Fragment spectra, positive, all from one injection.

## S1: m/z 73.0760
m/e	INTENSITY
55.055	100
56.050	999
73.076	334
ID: Likely formula C3H8N2 ([M+H]+, ion C3H9N2+). Estimated probability 0.92. RT = 1.9 min.
Peaks: 73.076 C3H9N2+ (precursor) | 56.050 C3H6N+ (loss of NH3)

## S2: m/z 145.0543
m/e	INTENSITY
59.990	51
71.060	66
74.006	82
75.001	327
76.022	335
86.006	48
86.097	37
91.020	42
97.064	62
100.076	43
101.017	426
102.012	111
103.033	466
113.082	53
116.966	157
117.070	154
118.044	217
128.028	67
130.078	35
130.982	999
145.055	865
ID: Likely formula C4H8N4S ([M+H]+, ion C4H9N4S+). Estimated probability 0.82. RT = 2.3 min.
Peaks: 145.055 C4H9N4S+ (precursor) | 128.028 C4H6N3S+ (loss of NH3) | 118.044 C3H8N3S+ (loss of HCN) | 113.082 C4H9N4+ (loss of S) | 103.033 C3H7N2S+ (loss of CH2N2) | 101.017 C3H5N2S+ (loss of CH4N2) | 86.006 C3H4NS+ (loss of CH5N3) | 76.022 C2H6NS+ (loss of C2H3N3) | 74.006 C2H4NS+ (loss of C2H5N3) | 71.060 C3H7N2+ (loss of CH2N2S) | 59.990 CH2NS+ (loss of C3H7N3)
Chance of each structure for C4H8N4S [M+H]+: 3-N,3-N-dimethyl-1,2,4-thiadiazole-3,5-diamine, CN(C)c1nsc(N)n1: 0.14 | (5-methyl-3,4-dihydro-1,3,4-thiadiazin-2-ylidene)hydrazine, CC1=CSC(=NN)NN1: 0.04 | 4-amino-3-ethyl-1H-1,2,4-triazole-5-thione, CCc1n[nH]c(=S)n1N: 0.03 | not listed: 0.79

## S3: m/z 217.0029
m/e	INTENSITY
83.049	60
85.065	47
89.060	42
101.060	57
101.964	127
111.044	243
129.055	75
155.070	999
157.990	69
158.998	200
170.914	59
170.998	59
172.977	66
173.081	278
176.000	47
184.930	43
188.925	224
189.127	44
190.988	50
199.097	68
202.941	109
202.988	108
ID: No confident formula. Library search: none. RT = 3.5 min

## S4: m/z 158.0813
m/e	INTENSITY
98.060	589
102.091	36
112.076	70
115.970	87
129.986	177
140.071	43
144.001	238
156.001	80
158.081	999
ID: Likely formula C7H11NO3 ([M+H]+, ion C7H12NO3+). Estimated probability 0.83. RT = 5.5 min.
Peaks: 158.081 C7H12NO3+ (precursor) | 140.071 C7H10NO2+ (loss of H2O) | 112.076 C6H10NO+ (loss of CH2O2) | 102.091 C5H12NO+ (loss of C2O2) | 98.060 C5H8NO+ (loss of C2H4O2)

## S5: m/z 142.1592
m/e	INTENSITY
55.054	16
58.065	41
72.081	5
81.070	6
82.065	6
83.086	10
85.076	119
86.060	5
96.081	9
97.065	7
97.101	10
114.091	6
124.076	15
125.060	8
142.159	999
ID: Composition C9H20N+; not identified further. RT = 6.8 min

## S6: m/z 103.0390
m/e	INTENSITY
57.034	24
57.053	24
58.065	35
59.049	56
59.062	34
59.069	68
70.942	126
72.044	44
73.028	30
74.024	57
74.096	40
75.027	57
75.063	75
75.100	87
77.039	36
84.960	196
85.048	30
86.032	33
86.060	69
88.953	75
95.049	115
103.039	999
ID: Likely formula C4H6O3 ([M+H]+, ion C4H7O3+). RT = 7.9 min

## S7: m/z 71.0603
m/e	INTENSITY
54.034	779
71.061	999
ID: [M+H]+ of C3H6N2; a weak lead is Aminopropionitrile, N#CCCN or something close to it. Estimated probability 0.51. RT = 8.6 min.
Peaks: 71.061 C3H7N2+ (precursor) | 54.034 C3H4N+ (loss of NH3)
Chance of each structure for C3H6N2 [M+H]+: Aminopropionitrile, N#CCCN: 0.48 | not listed: 0.52

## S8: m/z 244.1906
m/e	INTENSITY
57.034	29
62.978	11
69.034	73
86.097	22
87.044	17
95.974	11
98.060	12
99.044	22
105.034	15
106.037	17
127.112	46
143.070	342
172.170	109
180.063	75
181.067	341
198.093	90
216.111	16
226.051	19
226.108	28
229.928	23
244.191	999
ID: Likely formula C13H26NO3 ([M]+, ion C13H26NO3+). A better scan would help confirm this. Estimated probability 0.72. RT = 9.1 min.
Peaks: 244.191 C13H26NO3+ (precursor) | 172.170 C10H22NO+ (loss of C3H4O2) | 143.070 C7H11O3+ | 127.112 C8H15O+ | 105.034 C7H5O+ | 99.044 C5H7O2+ | 87.044 C4H7O2+ | 86.097 C5H12N+ | 69.034 C4H5O+ | 57.034 C3H5O+
Chance of each structure for C13H26NO3 [M]+: C=C(C)C(=O)OCC(O)C[N+](CC)(CC)CC: 0.17 | not listed: 0.83

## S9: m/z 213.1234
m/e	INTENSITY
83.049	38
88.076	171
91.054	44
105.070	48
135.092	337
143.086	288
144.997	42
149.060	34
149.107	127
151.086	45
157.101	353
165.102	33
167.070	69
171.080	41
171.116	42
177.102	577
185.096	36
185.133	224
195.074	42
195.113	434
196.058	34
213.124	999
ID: Tentative composition C10H17N2O3+. Estimated probability 0.86. RT = 9.1 min.
Peaks: 213.124 C10H17N2O3+ (precursor) | 195.113 C10H15N2O2+ (loss of H2O) | 177.102 C10H13N2O+ (loss of 2 H2O) | 167.070 C9H11O3+ (loss of CH6N2) | 165.102 C9H13N2O+ (loss of CH4O2) | 151.086 C8H11N2O+ (loss of C2H6O2) | 149.107 C9H13N2+ (loss of CH2O2 + H2O) | 149.060 C9H9O2+ (loss of CH8N2O) | 135.092 C8H11N2+ (loss of C2H6O3) | 105.070 C8H9+ | 91.054 C7H7+ | 88.076 C4H10NO+ | 83.049 C5H7O+

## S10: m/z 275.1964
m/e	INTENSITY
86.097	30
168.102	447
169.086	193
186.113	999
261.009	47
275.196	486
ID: Tentative composition C13H27N2O4+. Estimated probability 0.64. RT = 9.3 min.
Peaks: 275.196 C13H27N2O4+ (precursor) | 186.113 C9H16NO3+ (loss of C4H11NO)

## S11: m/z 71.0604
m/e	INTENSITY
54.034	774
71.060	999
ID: [M+H]+ of C3H6N2; a weak lead is Aminopropionitrile, N#CCCN or something close to it. Estimated probability 0.51. RT = 9.3 min.
Peaks: 71.060 C3H7N2+ (precursor) | 54.034 C3H4N+ (loss of NH3)
Chance of each structure for C3H6N2 [M+H]+: Aminopropionitrile, N#CCCN: 0.48 | not listed: 0.52

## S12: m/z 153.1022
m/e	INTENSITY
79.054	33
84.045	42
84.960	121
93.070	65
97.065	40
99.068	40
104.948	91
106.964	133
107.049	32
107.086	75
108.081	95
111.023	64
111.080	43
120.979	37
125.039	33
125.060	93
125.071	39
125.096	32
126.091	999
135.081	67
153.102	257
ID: Likely formula C8H12N2O ([M+H]+, ion C8H13N2O+). Estimated probability 0.80. RT = 9.4 min.
Peaks: 153.102 C8H13N2O+ (precursor) | 126.091 C7H12NO+ (loss of HCN) | 111.080 C7H11O+ (loss of CH2N2) | 108.081 C7H10N+ (loss of CH3NO) | 93.070 C7H9+ (loss of CH4N2O) | 84.045 C4H6NO+ (loss of C4H7N)
Chance of each structure for C8H12N2O [M+H]+: 2-imino-1-oxaspiro[4.4]non-3-en-4-amine, N=C1C=C(N)C2(CCCC2)O1: 0.12 | 2-(3,6-dihydrooxazin-2-yl)-2-methylpropanenitrile, CC(C)(C#N)N1CC=CCO1: 0.05 | 3-hydroxyquinuclidine-3-carbonitrile, N#CC1(O)CN2CCC1CC2: 0.04 | not listed: 0.79

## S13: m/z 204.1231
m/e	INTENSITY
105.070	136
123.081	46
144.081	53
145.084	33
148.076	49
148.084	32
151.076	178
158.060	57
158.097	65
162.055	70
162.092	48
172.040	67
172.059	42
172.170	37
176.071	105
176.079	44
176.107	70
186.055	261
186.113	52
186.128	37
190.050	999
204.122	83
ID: Tentative composition C9H18NO4+. This ion alone may not settle the call. RT = 9.5 min

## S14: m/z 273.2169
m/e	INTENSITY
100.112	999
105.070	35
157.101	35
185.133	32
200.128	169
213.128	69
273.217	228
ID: Candidate ion formulas, none certain: C14H29N2O3+, score 0.59. If right, neutral C14H28N2O3, [M+H]+. If C14H29N2O3+: fragments: 200.128 C10H18NO3+, 100.112 C6H14N+. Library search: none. RT = 9.6 min

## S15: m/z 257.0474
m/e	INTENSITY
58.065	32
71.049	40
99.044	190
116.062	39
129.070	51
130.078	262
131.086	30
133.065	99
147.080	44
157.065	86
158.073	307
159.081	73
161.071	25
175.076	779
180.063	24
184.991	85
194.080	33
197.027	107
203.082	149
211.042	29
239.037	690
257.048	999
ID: Likely formula C11H12O5S ([M+H]+, ion C11H13O5S+). Estimated probability 0.86. RT = 9.7 min.
Peaks: 257.048 C11H13O5S+ (precursor) | 239.037 C11H11O4S+ (loss of H2O) | 197.027 C9H9O3S+ (loss of C2H4O2) | 184.991 C7H5O4S+ (loss of C4H8O) | 175.076 C11H11O2+ (loss of H2O3S) | 159.081 C11H11O+ (loss of H2O4S) | 158.073 C11H10O+• | 157.065 C11H9O+ (loss of H4O4S) | 147.080 C10H11O+ | 133.065 C9H9O+ | 130.078 C10H10+• | 129.070 C10H9+ | 99.044 C5H7O2+ | 71.049 C4H7O+
Chance of each structure for C11H12O5S [M+H]+: CC(=O)CCC(=O)c1ccc(S(=O)(=O)O)cc1 (in silico): 0.10 | not listed: 0.90

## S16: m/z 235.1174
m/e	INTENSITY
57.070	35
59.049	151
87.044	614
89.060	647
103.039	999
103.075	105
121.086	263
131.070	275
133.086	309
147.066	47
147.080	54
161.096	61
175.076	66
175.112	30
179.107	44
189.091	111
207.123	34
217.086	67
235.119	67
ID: Likely formula C10H18O6 ([M+H]+, ion C10H19O6+). Estimated probability 0.70. RT = 9.7 min.
Peaks: 235.119 C10H19O6+ (precursor) | 147.066 C6H11O4+ (loss of C4H8O2) | 133.086 C6H13O3+ | 131.070 C6H11O3+ | 121.086 C5H13O3+ | 103.075 C5H11O2+ | 103.039 C4H7O3+ | 89.060 C4H9O2+ | 87.044 C4H7O2+ | 59.049 C3H7O+
Chance of each structure: O=C1COCCOCCOCCOCCO1 as [M+H]+ (in silico): 0.12 | O=C(CO)OCCOCCOCCOCCO as [M+H-H2O]+: 0.05 | not listed: 0.83

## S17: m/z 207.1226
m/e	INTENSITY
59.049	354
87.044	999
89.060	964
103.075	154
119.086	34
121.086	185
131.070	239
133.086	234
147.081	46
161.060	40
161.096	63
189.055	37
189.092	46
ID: Tentatively methyl 3-[2-(2-methoxyethoxy)ethoxy]propanoate, COCCOCCOCCC(=O)OC (C9H18O5, [M+H]+). Estimated probability 0.61. RT = 9.7 min.
Peaks: 133.086 C6H13O3+ (loss of C3H6O2) | 131.070 C6H11O3+ (loss of C3H8O2) | 121.086 C5H13O3+ (loss of C4H6O2) | 103.075 C5H11O2+ | 89.060 C4H9O2+ | 87.044 C4H7O2+ | 59.049 C3H7O+
Chance of each structure for C9H18O5 [M+H]+: methyl 3-[2-(2-methoxyethoxy)ethoxy]propanoate, COCCOCCOCCC(=O)OC: 0.61 | not listed: 0.39

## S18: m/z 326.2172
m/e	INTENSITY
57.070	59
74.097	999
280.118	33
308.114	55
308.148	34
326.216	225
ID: Fragments with one fitting formula: 74.097 C4H12N+, 57.070 C4H9+. Candidate ion formulas, none certain: C14H32NO7+, score 0.38. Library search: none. RT = 9.8 min

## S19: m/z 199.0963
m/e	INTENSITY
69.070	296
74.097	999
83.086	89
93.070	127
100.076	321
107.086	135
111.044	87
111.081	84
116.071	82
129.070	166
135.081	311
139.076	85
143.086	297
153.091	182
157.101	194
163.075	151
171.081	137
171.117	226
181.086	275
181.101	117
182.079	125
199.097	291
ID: Likely formula C10H14O4 ([M+H]+, ion C10H15O4+). RT = 10.2 min

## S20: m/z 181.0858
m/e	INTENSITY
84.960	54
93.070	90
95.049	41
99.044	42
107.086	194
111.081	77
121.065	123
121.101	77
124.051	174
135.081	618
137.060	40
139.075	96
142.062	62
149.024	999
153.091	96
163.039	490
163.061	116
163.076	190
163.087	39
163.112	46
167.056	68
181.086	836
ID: Composition C10H13O3+; not identified further. RT = 10.3 min

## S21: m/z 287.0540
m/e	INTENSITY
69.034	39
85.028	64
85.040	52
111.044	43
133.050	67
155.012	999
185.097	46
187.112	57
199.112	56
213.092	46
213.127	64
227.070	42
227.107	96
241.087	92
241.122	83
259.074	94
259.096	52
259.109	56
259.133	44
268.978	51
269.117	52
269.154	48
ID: Likely formula C10H11ClN4O4 ([M+H]+, ion C10H12ClN4O4+). Estimated probability 0.76. RT = 10.5 min.
Peaks: 155.012 C5H4ClN4+ | 133.050 C5H9O4+ | 111.044 C6H7O2+ | 85.040 C3H5N2O+ | 85.028 C4H5O2+
Chance of each structure for C10H11ClN4O4 [M+H]+: 6-Chloropurine riboside, OCC1OC(n2cnc3c(Cl)ncnc32)C(O)C1O: 0.14 | not listed: 0.86

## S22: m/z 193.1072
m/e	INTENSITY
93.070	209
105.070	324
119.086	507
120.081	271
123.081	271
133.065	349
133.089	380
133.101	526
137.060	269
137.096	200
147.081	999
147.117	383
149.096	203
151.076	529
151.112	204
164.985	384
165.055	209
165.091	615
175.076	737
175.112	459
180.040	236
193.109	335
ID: Fragments with one fitting formula: 120.081 C8H10N+. No confident formula. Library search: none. RT = 10.5 min

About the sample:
Mass spectrometer: Q Exactive HF
Preparation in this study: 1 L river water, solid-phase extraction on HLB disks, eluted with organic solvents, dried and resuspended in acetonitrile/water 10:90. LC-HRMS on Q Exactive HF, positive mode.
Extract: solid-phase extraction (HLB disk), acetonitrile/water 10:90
Setting: river, Luxembourg monitoring
Method: LC-HRMS Q Exactive HF, positive mode
Material: river surface water
Title: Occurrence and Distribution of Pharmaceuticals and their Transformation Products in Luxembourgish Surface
